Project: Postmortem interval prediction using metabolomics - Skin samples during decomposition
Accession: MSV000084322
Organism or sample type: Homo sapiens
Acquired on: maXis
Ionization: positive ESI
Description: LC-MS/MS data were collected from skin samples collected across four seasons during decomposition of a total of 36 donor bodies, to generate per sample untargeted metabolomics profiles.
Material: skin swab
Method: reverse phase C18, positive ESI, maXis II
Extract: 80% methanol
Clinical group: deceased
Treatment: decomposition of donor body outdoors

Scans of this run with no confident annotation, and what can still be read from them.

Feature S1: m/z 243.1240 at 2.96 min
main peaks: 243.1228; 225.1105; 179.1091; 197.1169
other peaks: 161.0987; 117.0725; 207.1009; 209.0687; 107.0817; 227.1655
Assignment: Best ion formula, uncertain: C12H19O5+. A better scan would help confirm this.

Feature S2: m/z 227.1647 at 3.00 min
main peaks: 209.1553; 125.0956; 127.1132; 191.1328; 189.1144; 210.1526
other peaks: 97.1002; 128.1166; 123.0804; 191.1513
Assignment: Best ion formula, uncertain: C13H23O3+. Confidence 0.57.
Annotated peaks: 209.1553: C13H21O2+ | 127.1132: C8H15O+ | 125.0956: C8H13O+ | 123.0804: C8H11O+ | 97.1002: C7H13+

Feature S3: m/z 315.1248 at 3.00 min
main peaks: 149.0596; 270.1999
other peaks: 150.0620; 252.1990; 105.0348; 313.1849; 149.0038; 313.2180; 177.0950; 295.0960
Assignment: Likely Diethylene glycol dibenzoate, O=C(OCCOCCOC(=O)c1ccccc1)c1ccccc1 (C18H18O5, [M+H]+). A better scan would help confirm this. Confidence 0.83.
Annotated peaks: 149.0596: C9H9O2+ | 105.0348: C7H5O+ benzoyl
Possible structures for C18H18O5 [M+H]+ (probability): Diethylene glycol dibenzoate, O=C(OCCOCCOC(=O)c1ccccc1)c1ccccc1 83% | other 17%

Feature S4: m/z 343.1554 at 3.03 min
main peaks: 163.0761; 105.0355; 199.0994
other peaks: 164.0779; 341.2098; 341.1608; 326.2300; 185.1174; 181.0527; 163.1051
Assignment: [M+H]+ of C20H22O5; probably Di(propylene glycol) dibenzoate, CC(COCC(C)OC(=O)c1ccccc1)OC(=O)c1ccccc1 or a near isomer. Confidence 0.74.
Annotated peaks: 185.1174: C10H17O3+ | 163.0761: C10H11O2+
Possible structures for C20H22O5 [M+H]+ (probability): Di(propylene glycol) dibenzoate, CC(COCC(C)OC(=O)c1ccccc1)OC(=O)c1ccccc1 43% | other 57%

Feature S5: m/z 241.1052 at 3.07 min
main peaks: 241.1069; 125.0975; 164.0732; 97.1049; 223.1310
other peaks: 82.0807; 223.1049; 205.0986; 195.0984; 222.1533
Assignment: Best ion formula, uncertain: C12H17O5+. A better scan would help confirm this.

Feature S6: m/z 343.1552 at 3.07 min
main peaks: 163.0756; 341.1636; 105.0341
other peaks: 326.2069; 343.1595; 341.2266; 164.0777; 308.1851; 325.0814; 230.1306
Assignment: [M+H]+ of C20H22O5; probably Di(propylene glycol) dibenzoate, CC(COCC(C)OC(=O)c1ccccc1)OC(=O)c1ccccc1 or a near isomer. Confidence 0.74.
Annotated peaks: 163.0756: C10H11O2+ | 105.0341: C7H5O+
Possible structures for C20H22O5 [M+H]+ (probability): Di(propylene glycol) dibenzoate, CC(COCC(C)OC(=O)c1ccccc1)OC(=O)c1ccccc1 43% | 2-(2-benzoyloxypropoxy)propyl benzoate, CC(COC(=O)c1ccccc1)OCC(C)OC(=O)c1ccccc1 5% | 3-(3-benzoyloxypropoxy)propyl benzoate, O=C(OCCCOCCCOC(=O)c1ccccc1)c1ccccc1 3% | other 49%

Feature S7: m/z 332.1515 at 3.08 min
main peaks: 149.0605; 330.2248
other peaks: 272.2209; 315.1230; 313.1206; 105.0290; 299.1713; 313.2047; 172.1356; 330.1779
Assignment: The ion is C18H22NO5+. A better scan would help confirm this. Confidence 0.93.
Annotated peaks: 315.1230: C18H19O5+ | 149.0605: C9H9O2+
Possible structures for C18H18O5 [M+NH4]+ (probability): Diethylene glycol dibenzoate, O=C(OCCOCCOC(=O)c1ccccc1)c1ccccc1 30% | other 70%

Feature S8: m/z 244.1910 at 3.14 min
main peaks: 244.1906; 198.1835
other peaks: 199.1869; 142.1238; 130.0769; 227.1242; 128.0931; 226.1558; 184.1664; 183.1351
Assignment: Ion C13H26NO3+, likely [M+H]+ of C13H25NO3; structure open. Likely class: Carboxylic acids and derivatives. Confidence 0.82.
Annotated peaks: 244.1906: precursor | 198.1835: C12H24NO+ | 142.1238: C8H16NO+

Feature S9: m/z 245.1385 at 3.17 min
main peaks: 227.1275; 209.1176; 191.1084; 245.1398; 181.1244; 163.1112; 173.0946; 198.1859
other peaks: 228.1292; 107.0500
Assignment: Best ion formula, uncertain: C12H21O5+. Confidence 0.63.
Annotated peaks: 245.1398: precursor | 227.1275: C12H19O4+ | 209.1176: C12H17O3+ | 191.1084: C12H15O2+ | 181.1244: C11H17O2+ | 173.0946: C12H13O+ | 163.1112: C11H15O+ | 107.0500: C7H7O+

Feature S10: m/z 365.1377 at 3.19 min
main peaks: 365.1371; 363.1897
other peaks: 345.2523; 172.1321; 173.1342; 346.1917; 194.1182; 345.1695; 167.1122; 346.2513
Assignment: The ion is C20H22NaO5+. Another ion of the same compound would help confirm this.

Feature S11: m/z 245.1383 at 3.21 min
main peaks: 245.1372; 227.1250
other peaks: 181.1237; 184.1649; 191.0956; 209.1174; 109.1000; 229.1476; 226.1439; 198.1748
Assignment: Best ion formula, uncertain: C12H21O5+.

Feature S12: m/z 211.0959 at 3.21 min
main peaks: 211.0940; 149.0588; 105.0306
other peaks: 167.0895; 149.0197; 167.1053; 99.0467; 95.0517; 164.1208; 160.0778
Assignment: The ion is C11H15O4+. A better scan would help confirm this.

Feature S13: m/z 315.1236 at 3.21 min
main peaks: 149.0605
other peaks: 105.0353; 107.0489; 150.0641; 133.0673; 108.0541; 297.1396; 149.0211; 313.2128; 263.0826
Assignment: Ion C18H19O5+, likely [M+H]+ of C18H18O5; structure open. A better scan would help confirm this. Confidence 0.77.
Annotated peaks: 149.0605: C9H9O2+ | 107.0489: C7H7O+ | 105.0353: C7H5O+

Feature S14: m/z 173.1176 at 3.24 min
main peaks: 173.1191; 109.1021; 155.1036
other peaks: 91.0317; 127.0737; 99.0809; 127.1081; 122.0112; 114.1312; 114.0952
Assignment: Ion C9H17O3+, likely [M+H]+ of C9H16O3; structure open. A better scan would help confirm this. Confidence 0.84.
Annotated peaks: 173.1191: precursor | 127.0737: C7H11O2+ | 109.1021: C8H13+ | 99.0809: C6H11O+
Possible structures for C9H16O3 [M+H]+ (probability): 5-hydroxy-3-pentyloxolan-2-one, CCCCCC1CC(O)OC1=O 4% | Hexacyclonate, O=C(O)CC1(CO)CCCCC1 3% | CC(O)C1OC2(C)CCCC1O2 3% | other 90%

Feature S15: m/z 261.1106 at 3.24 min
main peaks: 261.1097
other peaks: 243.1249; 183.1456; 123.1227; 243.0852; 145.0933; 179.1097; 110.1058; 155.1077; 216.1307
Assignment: Best ion formula, uncertain: C13H18NaO4+. Another ion of the same compound would help confirm this.

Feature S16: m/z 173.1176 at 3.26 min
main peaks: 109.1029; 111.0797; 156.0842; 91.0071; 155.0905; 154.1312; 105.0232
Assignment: Precursor loses CH2O2 + H2O to 109.1029. Small ions: 109.1029 C8H13+. No confident formula. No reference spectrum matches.

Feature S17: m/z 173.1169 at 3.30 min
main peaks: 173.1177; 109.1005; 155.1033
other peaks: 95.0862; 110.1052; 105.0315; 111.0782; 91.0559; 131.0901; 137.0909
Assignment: Ion C9H17O3+, likely [M+H]+ of C9H16O3; structure open. Confidence 0.90.
Annotated peaks: 173.1177: precursor | 109.1005: C8H13+ | 95.0862: C7H11+ | 91.0559: C7H7+
Possible structures for C9H16O3 [M+H]+ (probability): 5-hydroxy-3-pentyloxolan-2-one, CCCCCC1CC(O)OC1=O 4% | Hexacyclonate, O=C(O)CC1(CO)CCCCC1 4% | CC(O)C1OC2(C)CCCC1O2 4% | other 88%

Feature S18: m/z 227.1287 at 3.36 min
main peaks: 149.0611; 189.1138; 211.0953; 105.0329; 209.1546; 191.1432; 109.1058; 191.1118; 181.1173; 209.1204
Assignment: The ion is C12H19O4+. A better scan would help confirm this.

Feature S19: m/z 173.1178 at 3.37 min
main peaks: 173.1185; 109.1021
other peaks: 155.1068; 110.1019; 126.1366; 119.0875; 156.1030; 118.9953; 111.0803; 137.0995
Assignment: Best ion formula, uncertain: C9H17O3+. Confidence 0.68.
Annotated peaks: 173.1185: precursor | 155.1068: C9H15O2+ | 111.0803: C7H11O+ | 109.1021: C8H13+
Possible structures for C9H16O3 [M+H]+ (probability): 5-ethyl-3-(2-hydroxypropyl)oxolan-2-one, CCC1CC(CC(C)O)C(=O)O1 11% | 2-methyl-5-propan-2-yloxolane-3-carboxylic acid, CC(C)C1CC(C(=O)O)C(C)O1 5% | FA 9:1+1O, O=CCCCCCCCC(=O)O 5% | other 79%

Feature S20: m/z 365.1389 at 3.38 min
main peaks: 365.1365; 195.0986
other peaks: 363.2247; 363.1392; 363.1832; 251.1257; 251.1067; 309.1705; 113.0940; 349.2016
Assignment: Best ion formula, uncertain: C20H22NaO5+. Another ion of the same compound would help confirm this.

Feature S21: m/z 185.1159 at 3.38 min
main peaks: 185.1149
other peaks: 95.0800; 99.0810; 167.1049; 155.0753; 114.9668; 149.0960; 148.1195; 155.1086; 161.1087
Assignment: Precursor loses H2O to 167.1049, 2 H2O to 149.0960. No confident formula. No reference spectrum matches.

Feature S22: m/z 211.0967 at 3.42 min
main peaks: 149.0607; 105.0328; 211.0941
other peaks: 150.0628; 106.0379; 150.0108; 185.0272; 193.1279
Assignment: Likely 2-(2-Hydroxyethoxy)ethyl benzoate, O=C(OCCOCCO)c1ccccc1 (C11H14O4, [M+H]+). Likely class: Benzene and substituted derivatives. Confidence 0.76.
Annotated peaks: 211.0941: precursor | 149.0607: C9H9O2+ | 105.0328: C7H5O+ benzoyl
Possible structures for C11H14O4 [M+H]+ (probability): 2-(2-Hydroxyethoxy)ethyl benzoate, O=C(OCCOCCO)c1ccccc1 76% | other 24%

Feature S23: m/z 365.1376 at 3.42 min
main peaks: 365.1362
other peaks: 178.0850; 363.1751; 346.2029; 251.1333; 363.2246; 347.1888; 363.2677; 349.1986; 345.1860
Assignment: The ion is C20H22NaO5+. Another ion of the same compound would help confirm this.

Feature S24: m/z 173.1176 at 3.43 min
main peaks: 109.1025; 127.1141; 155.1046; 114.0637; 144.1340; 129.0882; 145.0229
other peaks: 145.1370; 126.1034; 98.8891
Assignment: Precursor loses CH2O2 + H2O to 109.1025. Small ions: 109.1025 C8H13+. No confident formula. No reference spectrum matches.

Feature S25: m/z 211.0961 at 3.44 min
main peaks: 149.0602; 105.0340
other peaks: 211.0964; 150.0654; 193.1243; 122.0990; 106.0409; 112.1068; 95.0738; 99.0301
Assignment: Likely 2-(2-Hydroxyethoxy)ethyl benzoate, O=C(OCCOCCO)c1ccccc1 (C11H14O4, [M+H]+). Likely class: Benzene and substituted derivatives. Confidence 0.76.
Annotated peaks: 211.0964: precursor | 149.0602: C9H9O2+ | 105.0340: C7H5O+ benzoyl
Possible structures for C11H14O4 [M+H]+ (probability): 2-(2-Hydroxyethoxy)ethyl benzoate, O=C(OCCOCCO)c1ccccc1 76% | other 24%

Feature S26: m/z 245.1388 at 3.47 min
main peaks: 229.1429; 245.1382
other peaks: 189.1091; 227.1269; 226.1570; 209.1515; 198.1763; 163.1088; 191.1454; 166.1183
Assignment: Best ion formula, uncertain: C12H21O5+. A better scan would help confirm this.

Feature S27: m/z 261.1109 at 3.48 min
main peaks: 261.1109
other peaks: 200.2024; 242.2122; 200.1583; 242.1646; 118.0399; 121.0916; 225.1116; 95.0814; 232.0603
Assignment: Best ion formula, uncertain: C13H18NaO4+. Another ion of the same compound would help confirm this.

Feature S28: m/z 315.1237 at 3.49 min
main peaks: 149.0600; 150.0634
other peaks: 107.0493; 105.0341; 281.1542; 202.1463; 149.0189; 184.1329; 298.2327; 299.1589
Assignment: Likely Diethylene glycol dibenzoate, O=C(OCCOCCOC(=O)c1ccccc1)c1ccccc1 (C18H18O5, [M+H]+). A better scan would help confirm this. Confidence 0.87.
Annotated peaks: 149.0600: C9H9O2+ | 107.0493: C7H7O+ | 105.0341: C7H5O+ benzoyl
Possible structures for C18H18O5 [M+H]+ (probability): Diethylene glycol dibenzoate, O=C(OCCOCCOC(=O)c1ccccc1)c1ccccc1 87% | other 13%

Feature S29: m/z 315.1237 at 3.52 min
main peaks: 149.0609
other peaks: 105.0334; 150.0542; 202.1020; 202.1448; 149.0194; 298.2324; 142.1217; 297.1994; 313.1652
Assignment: Ion C18H19O5+, likely [M+H]+ of C18H18O5; structure open. A better scan would help confirm this. Confidence 0.77.
Annotated peaks: 149.0609: C9H9O2+ | 105.0334: C7H5O+
Possible structures for C18H18O5 [M+H]+ (probability): Diethylene glycol dibenzoate, O=C(OCCOCCOC(=O)c1ccccc1)c1ccccc1 31% | other 69%

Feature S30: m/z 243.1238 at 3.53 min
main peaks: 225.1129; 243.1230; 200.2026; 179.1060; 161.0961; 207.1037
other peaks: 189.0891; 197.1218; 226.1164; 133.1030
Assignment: A weak lead: FA 12:3;O3, C12H18O5, [M+H]+. Confidence 0.55.
Annotated peaks: 243.1230: precursor | 225.1129: C12H17O4+ | 207.1037: C12H15O3+ | 189.0891: C12H13O2+ | 179.1060: C11H15O2+ | 161.0961: C11H13O+ | 133.1030: C10H13+
